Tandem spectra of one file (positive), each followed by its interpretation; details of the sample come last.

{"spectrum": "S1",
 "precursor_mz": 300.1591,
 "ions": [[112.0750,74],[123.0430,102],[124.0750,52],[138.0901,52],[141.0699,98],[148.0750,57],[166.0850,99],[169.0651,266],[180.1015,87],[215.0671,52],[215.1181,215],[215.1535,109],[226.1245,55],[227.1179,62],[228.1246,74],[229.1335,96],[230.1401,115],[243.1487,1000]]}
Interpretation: Ion formula probably C18H22NO3+. Some main peaks are unassigned, so the spectrum may be mixed. Retention time: 319 s.

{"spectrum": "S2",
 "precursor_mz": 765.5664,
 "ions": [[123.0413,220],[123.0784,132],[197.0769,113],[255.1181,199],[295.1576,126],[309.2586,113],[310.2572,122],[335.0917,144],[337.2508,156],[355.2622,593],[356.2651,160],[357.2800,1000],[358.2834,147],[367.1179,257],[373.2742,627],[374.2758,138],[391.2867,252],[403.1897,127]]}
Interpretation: Ion formula probably C48H77O7+. Retention time: 368 s.

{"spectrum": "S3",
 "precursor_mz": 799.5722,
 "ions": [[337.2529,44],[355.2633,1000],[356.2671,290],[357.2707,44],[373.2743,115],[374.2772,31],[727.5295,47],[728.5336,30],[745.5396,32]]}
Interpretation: Ion formula probably C48H79O9+. Retention time: 434 s.

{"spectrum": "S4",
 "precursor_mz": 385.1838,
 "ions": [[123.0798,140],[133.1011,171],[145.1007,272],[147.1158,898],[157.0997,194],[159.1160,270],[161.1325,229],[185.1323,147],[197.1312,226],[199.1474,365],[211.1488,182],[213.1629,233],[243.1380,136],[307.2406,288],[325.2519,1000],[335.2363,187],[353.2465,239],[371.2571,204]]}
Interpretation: Fragments with one fitting formula: 161.1325 C12H17+, 159.1160 C12H15+, 147.1158 C11H15+, 145.1007 C11H13+, 133.1011 C10H13+. No confident formula. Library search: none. Retention time: 372 s.

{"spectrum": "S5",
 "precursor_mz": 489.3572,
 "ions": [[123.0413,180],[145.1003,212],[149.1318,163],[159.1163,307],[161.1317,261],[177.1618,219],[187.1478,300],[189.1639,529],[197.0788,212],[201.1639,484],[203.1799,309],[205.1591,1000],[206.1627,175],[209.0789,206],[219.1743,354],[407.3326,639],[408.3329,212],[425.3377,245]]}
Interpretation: Ion formula probably C30H49O5+. The call may need more than this one scan. Retention time: 357 s.

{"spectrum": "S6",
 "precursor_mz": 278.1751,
 "ions": [[69.0685,123],[84.0806,56,"C5H10N+ tetrahydropyridinium (piperidine type)"],[86.0964,1000,"C5H12N+"],[112.0753,668,"C6H10NO+"],[121.1030,61],[123.0436,534],[123.0805,78],[131.0489,479,"C9H7O+"],[132.0517,83],[133.0636,111,"C9H9O+"],[147.0798,125,"C10H11O+"],[149.0592,560,"C9H9O2+"],[150.0640,66],[168.1385,727,"C10H18NO+"],[169.1417,67],[193.0846,133,"C11H13O3+ (loss of C5H11N)"],[260.1645,85,"C16H22NO2+ (loss of H2O)"],[278.1749,593,"C16H24NO3+ precursor"]]}
Interpretation: [M+H]+ of C16H23NO3, probably O=C(CCCCc1ccc(O)c(O)c1)N1CCCCC1. Confidence 0.75. Retention time: 290 s.
Ranked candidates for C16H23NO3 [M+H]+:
  O=C(CCCCc1ccc(O)c(O)c1)N1CCCCC1 0.75
  not listed 0.25

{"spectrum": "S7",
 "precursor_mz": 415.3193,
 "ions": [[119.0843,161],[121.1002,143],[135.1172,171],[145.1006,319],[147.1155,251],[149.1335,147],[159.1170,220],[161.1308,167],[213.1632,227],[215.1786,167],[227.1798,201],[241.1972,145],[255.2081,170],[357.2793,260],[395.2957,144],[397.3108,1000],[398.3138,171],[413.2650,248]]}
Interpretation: Ion formula C27H43O3+; adduct and structure open. A better scan would help confirm this. Retention time: 393 s.

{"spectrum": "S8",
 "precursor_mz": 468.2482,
 "ions": [[110.0709,121,"C5H8N3+"],[156.0758,182,"C6H10N3O2+"],[285.1607,149],[343.1654,192],[344.1728,1000,"C19H24N2O4+•"],[345.1751,210],[466.2904,46],[468.2474,97,"C26H34N3O5+ precursor"]]}
Interpretation: Ion formula probably C26H34N3O5+. May be an in-source fragment. Confidence 0.88. Retention time: 264 s.

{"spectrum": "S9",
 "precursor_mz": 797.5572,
 "ions": [[123.0799,131],[137.0561,156],[197.0793,155,"C10H13O4+"],[335.2379,351],[337.2475,185],[353.2464,945,"C24H33O2+"],[354.2506,350],[355.2628,1000,"C24H35O2+"],[356.2668,248],[371.2576,628,"C24H35O3+"],[372.2597,136],[725.5189,239],[726.5165,151,"C48H70O5+•"],[743.5237,849,"C48H71O6+ (loss of 3 H2O)"],[744.5252,551],[745.5311,125],[761.5320,190,"C48H73O7+ (loss of 2 H2O)"],[762.5466,120]]}
Interpretation: Ion formula probably C48H77O9+. Confidence 0.55. Retention time: 414 s.
Ranked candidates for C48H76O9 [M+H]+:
  CC(CCC(=O)OC1CCC2(C)C(C1)CC(O)C1C2CC(O)C2(C)C(C(C)CCC(=O)O)CCC12)C1CCC2C3C(=O)CC4CC(O)CCC4(C)C3CC(O)C12C (in silico) 0.19
  not listed 0.81

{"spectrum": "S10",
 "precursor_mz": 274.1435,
 "ions": [[97.0650,51,"C6H9O+"],[112.0755,101,"C6H10NO+"],[115.0536,199,"C9H7+"],[123.0434,239],[123.0798,132],[133.0644,228,"C9H9O+"],[143.0487,130,"C10H7O+"],[147.0436,128,"C9H7O2+"],[148.0464,53],[149.0605,50],[150.0898,52,"C9H12NO+"],[151.0987,164,"C9H13NO+•"],[152.1071,99,"C9H14NO+"],[157.0173,54],[161.0583,232,"C10H9O2+"],[171.0436,174,"C11H7O2+"],[189.0540,1000,"C11H9O3+ (loss of C5H11N)"],[274.1429,143,"C16H20NO3+ precursor"]]}
Interpretation: Tentatively O=C(C=CC=Cc1ccc(O)c(O)c1)N1CCCCC1 (C16H19NO3, [M+H]+). Confidence 0.63. Retention time: 290 s.
Ranked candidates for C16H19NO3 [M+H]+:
  O=C(C=CC=Cc1ccc(O)c(O)c1)N1CCCCC1 0.63
  O=C(C=CC=Cc1cccc(O)c1O)N1CCCCC1 (in silico) 0.03
  not listed 0.34

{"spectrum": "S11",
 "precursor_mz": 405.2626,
 "ions": [[107.0850,179,"C8H11+"],[109.1007,123,"C8H13+"],[145.1003,177,"C11H13+"],[147.1165,130,"C11H15+"],[157.1010,128,"C12H13+"],[159.1180,179],[197.1301,140],[211.1483,138],[227.1414,194,"C16H19O+"],[305.2246,183,"C23H29+"],[323.2362,610,"C23H31O+ (loss of CH6O4)"],[324.2386,150],[333.2229,154],[341.2467,483,"C23H33O2+ (loss of CH2O2 + H2O)"],[351.2311,400,"C24H31O2+ (loss of 3 H2O)"],[369.2429,1000],[370.2466,346],[387.2563,240]]}
Interpretation: Ion formula C24H37O5+; adduct and structure open. Confidence 1.00. Retention time: 302 s.

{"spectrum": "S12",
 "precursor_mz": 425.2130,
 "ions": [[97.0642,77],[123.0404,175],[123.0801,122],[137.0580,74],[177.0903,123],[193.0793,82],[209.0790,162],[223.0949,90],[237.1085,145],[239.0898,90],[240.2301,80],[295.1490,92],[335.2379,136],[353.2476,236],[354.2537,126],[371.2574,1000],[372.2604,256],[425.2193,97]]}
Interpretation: Fragments with one fitting formula: 97.0642 C6H9O+. No confident formula. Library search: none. Retention time: 340 s.

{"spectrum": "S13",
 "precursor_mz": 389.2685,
 "ions": [[105.0695,252,"C8H9+"],[123.0793,317],[133.1004,287,"C10H13+"],[145.1002,361,"C11H13+"],[147.1166,245,"C11H15+"],[159.1155,417,"C12H15+"],[173.1316,235,"C13H17+"],[175.1130,258],[185.1312,304,"C14H17+"],[199.1491,302],[209.1329,289],[211.1471,267,"C16H19+"],[227.1420,503,"C16H19O+"],[229.1580,294,"C16H21O+"],[335.2377,516],[353.2483,1000],[354.2474,245],[371.2604,649]]}
Interpretation: Ion formula C24H37O4+; adduct and structure open. Confidence 1.00. Retention time: 310 s.
Ranked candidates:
  3-Dehydrocholic acid, CC(CCC(=O)O)C1CCC2C3C(O)CC4CC(=O)CCC4(C)C3CC(O)C12C as [M+H-H2O]+ 0.15
  3,12-Diketocholanic acid, CC(CCC(=O)O)C1CCC2C3CCC4CC(=O)CCC4(C)C3CC(=O)C12C as [M+H]+ 0.07
  CC(CCC(=O)O)C1CCC2C3C(O)CC4(O)CC(O)CCC4(C)C3CC(O)C12C as [M+H-2H2O]+ 0.05
  CC(CCC(=O)O)C1CCC2C3C(O)C(O)C4CC(O)CCC4(C)C3CC(O)C12C as [M+H-2H2O]+ 0.04
  1beta-Hydroxycholic acid, CC(CCC(=O)O)C1CCC2C3C(O)CC4CC(O)CC(O)C4(C)C3CC(O)C12C as [M+H-2H2O]+ 0.04
  not listed 0.65

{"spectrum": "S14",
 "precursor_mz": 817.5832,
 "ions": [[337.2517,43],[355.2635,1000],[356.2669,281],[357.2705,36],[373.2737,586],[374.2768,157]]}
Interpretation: Ion formula probably C48H81O10+. A better scan would help confirm this. Retention time: 344 s.

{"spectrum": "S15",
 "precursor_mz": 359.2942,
 "ions": [[81.0694,335,"C6H9+"],[93.0700,407,"C7H9+"],[95.0850,565,"C7H11+"],[107.0851,535,"C8H11+"],[109.1001,592,"C8H13+"],[119.0846,247,"C9H11+"],[121.1008,717,"C9H13+"],[123.1163,217,"C9H15+"],[133.0993,278],[135.1159,1000,"C10H15+"],[147.1152,357,"C11H15+"],[149.1320,965,"C11H17+"],[161.1314,298,"C12H17+"],[163.1475,559,"C12H19+"],[181.1226,218],[195.1383,264],[203.1792,210,"C15H23+"],[359.2942,425,"C24H39O2+ precursor"]]}
Interpretation: Tentatively Lithocholic acid, CC(CCC(=O)O)C1CCC2C3CCC4CC(O)CCC4(C)C3CCC12C (C24H40O3, [M+H-H2O]+). Likely class: Steroids and steroid derivatives. Confidence 0.59. Retention time: 437 s.
Ranked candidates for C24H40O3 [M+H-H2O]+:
  Lithocholic acid, CC(CCC(=O)O)C1CCC2C3CCC4CC(O)CCC4(C)C3CCC12C 0.59
  CC(CCC(=O)O)C1CCC2C3CCC4CCCC(O)C4(C)C3CCC12C 0.04
  7alpha-Hydroxy-5beta-cholan-24-oic Acid, CC(CCC(=O)O)C1CCC2C3C(O)CC4CCCCC4(C)C3CCC12C 0.03
  not listed 0.34

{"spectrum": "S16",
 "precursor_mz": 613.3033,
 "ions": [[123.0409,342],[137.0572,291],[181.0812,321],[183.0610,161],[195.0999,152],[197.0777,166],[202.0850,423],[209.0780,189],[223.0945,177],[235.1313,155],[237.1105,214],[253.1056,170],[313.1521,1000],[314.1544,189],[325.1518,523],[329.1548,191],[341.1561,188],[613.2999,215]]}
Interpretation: No confident formula. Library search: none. Retention time: 435 s.

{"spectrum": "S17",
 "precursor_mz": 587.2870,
 "ions": [[123.0408,206],[180.1022,134],[181.0833,176,"C8H11N3O2+•"],[195.0997,110,"C9H13N3O2+•"],[197.0775,127],[209.0772,166],[255.1203,135],[267.1174,115],[299.1386,1000,"C17H19N2O3+"],[300.1425,246],[301.1554,143,"C20H19N3+•"],[329.1595,105,"C17H21N4O3+"],[343.1660,369,"C22H21N3O+•"],[355.2611,196],[431.2776,313,"C27H35N4O+"],[464.2234,113],[558.0150,209],[587.2872,739,"C33H39N4O6+ precursor"]]}
Interpretation: Ion formula probably C33H39N4O6+. Likely class: Tetrapyrroles and derivatives. Confidence 0.54. Retention time: 342 s.

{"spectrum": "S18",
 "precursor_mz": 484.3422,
 "ions": [[109.1018,167],[110.0601,297,"C6H8NO+"],[119.0851,189,"C9H11+"],[123.0803,177],[135.1166,163,"C10H15+"],[159.1168,188,"C12H15+"],[192.1019,450,"C11H14NO2+"],[199.1465,177,"C15H19+"],[201.1645,202],[215.1777,234,"C16H23+"],[229.1601,336],[231.1737,193,"C16H23O+"],[313.2762,335,"C22H35N+•"],[321.2585,449],[339.2684,1000],[340.2735,205],[448.3198,718,"C30H42NO2+ (loss of 2 H2O)"],[449.3260,225]]}
Interpretation: Likely formula C30H45NO4 ([M+H]+, ion C30H46NO4+). Likely class: Steroids and steroid derivatives. Confidence 0.96. Retention time: 427 s.
Ranked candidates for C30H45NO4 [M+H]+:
  CC(CCC(=O)Nc1ccccc1O)C1CCC2C3CCC4CC(O)CCC4(C)C3CC(O)C12C (in silico) 0.13
  not listed 0.87

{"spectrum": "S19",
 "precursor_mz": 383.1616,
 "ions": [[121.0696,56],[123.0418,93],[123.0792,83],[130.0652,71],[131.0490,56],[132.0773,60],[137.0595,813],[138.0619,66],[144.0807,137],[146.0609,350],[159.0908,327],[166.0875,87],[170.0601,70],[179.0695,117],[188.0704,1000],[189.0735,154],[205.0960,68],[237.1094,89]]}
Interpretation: Fragments with one fitting formula: 159.0908 C10H11N2+, 144.0807 C10H10N+, 130.0652 C9H8N+. No confident formula. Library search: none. Retention time: 278 s.

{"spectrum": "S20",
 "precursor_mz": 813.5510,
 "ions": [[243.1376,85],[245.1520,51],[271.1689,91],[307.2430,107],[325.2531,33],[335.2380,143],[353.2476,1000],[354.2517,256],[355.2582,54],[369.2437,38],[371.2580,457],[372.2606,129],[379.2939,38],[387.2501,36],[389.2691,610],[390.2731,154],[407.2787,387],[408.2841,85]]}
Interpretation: Ion formula C48H77O10+; adduct and structure open. Retention time: 325 s.

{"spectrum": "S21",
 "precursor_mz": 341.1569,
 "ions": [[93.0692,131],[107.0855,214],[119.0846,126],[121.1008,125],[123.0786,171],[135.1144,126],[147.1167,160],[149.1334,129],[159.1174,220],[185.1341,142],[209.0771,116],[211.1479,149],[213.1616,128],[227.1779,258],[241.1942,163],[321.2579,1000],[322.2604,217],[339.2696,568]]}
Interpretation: Fragments with one fitting formula: 147.1167 C11H15+, 121.1008 C9H13+, 119.0846 C9H11+, 107.0855 C8H11+, 93.0692 C7H9+. No confident formula. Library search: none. Retention time: 387 s.

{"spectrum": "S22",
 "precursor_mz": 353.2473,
 "ions": [[143.0853,689,"C11H11+"],[145.1001,888,"C11H13+"],[157.0994,544],[159.1164,556,"C12H15+"],[171.1157,540,"C13H15+"],[183.1170,706,"C14H15+"],[185.1319,564,"C14H17+"],[197.1313,746,"C15H17+"],[209.1317,577,"C16H17+"],[225.1623,870,"C17H21+"],[235.1486,1000],[243.1374,688,"C16H19O2+"],[253.1587,703,"C18H21O+"],[271.1679,544,"C18H23O2+ (loss of C6H10)"],[297.1862,685],[317.2261,485,"C24H29+ (loss of 2 H2O)"],[335.2370,537],[353.2465,637,"C24H33O2+ precursor"]]}
Interpretation: Ion formula C24H33O2+; adduct and structure open. Likely class: Steroids and steroid derivatives. May be an in-source fragment. Confidence 1.00. Retention time: 325 s.

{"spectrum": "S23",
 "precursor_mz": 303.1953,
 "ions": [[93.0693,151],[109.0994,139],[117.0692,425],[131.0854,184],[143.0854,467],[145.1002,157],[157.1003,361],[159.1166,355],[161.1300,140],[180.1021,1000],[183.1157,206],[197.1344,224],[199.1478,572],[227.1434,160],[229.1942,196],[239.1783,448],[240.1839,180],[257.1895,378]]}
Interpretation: Mass differences fit CH2O2 to 257.1895, CH2O2 + H2O to 239.1783, C2H2O3 to 229.1942. Fragments with one fitting formula: 159.1166 C12H15+, 157.1003 C12H13+, 145.1002 C11H13+, 143.0854 C11H11+, 131.0854 C10H11+, 117.0692 C9H9+, 93.0693 C7H9+. No confident formula. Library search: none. Retention time: 284 s.

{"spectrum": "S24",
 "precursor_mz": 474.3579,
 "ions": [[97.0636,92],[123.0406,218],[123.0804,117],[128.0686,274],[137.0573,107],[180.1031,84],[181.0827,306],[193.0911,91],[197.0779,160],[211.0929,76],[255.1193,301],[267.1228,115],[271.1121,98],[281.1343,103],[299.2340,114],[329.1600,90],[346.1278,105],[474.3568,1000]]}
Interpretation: Ion formula probably C29H48NO4+. Retention time: 270 s.

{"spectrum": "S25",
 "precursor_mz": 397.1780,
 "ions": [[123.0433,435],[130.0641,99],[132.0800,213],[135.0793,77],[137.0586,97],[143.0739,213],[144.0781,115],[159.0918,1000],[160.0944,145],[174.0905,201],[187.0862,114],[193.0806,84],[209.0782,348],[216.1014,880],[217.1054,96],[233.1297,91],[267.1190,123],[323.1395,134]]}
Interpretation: Fragments with one fitting formula: 132.0800 C9H10N+, 130.0641 C9H8N+. No confident formula. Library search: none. Retention time: 307 s.

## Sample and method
Species named by the depositors: Homo sapiens
Acquired on: maXis
Preparation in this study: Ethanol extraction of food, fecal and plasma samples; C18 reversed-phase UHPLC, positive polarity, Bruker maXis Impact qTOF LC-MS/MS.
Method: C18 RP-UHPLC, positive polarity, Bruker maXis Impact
Extract: ethanol
Study: CIAO C18-LC-MS/MS Positive Polarity
